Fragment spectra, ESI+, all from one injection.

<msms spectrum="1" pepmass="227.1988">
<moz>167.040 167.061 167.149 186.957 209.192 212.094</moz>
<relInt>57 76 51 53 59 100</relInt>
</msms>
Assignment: The ion is C14H27O2+. This scan alone may not settle the call. RT = 1.7 min

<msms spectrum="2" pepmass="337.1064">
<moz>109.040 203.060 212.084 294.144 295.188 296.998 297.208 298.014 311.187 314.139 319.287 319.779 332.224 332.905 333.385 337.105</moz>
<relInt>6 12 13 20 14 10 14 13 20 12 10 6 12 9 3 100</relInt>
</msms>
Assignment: Best ion formula, uncertain: C18H18NaO5+. This ion alone may not settle the call. RT = 1.6 min

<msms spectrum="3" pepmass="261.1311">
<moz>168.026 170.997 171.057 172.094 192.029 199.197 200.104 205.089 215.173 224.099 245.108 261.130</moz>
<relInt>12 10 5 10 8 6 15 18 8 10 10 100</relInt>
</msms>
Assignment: Best ion formula, uncertain: C10H22NaO6+. This ion alone may not settle the call. RT = 1.8 min

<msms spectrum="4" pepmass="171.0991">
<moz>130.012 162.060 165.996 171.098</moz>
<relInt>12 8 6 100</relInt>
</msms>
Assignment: Best ion formula, uncertain: C7H16NaO3+. This scan alone may not settle the call. RT = 1.9 min

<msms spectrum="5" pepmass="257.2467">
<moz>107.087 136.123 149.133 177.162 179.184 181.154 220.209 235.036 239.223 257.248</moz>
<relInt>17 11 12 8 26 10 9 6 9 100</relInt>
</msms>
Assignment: Best ion formula, uncertain: C16H33O2+. RT = 1.5 min

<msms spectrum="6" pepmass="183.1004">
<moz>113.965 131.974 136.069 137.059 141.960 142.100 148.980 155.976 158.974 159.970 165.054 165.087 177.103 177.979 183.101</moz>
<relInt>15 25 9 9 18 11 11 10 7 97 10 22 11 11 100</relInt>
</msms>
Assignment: Best ion formula, uncertain: C10H15O3+. This scan alone may not settle the call. Some main peaks are unassigned, so the spectrum may be mixed. RT = 1.5 min

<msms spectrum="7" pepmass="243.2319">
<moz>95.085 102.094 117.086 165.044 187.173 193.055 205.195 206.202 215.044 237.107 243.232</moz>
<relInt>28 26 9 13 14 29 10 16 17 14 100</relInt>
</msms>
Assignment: Best ion formula, uncertain: C15H31O2+. This scan alone may not settle the call. RT = 1.8 min

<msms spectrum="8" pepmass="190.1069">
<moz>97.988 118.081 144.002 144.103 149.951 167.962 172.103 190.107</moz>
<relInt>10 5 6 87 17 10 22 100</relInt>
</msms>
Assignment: The ion is C8H16NO4+. This scan alone may not settle the call. RT = 1.9 min

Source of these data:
Organism: Homo sapiens
Instrument: maXis
Preparation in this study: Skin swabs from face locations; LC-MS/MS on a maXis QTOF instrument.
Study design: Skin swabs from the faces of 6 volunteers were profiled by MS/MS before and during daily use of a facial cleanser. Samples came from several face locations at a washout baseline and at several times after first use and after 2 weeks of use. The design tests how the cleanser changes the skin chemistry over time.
Sample metadata: time: day 14, 4 hours after use; treatment: Colgate facial cleanser; material: facial skin swab
Project: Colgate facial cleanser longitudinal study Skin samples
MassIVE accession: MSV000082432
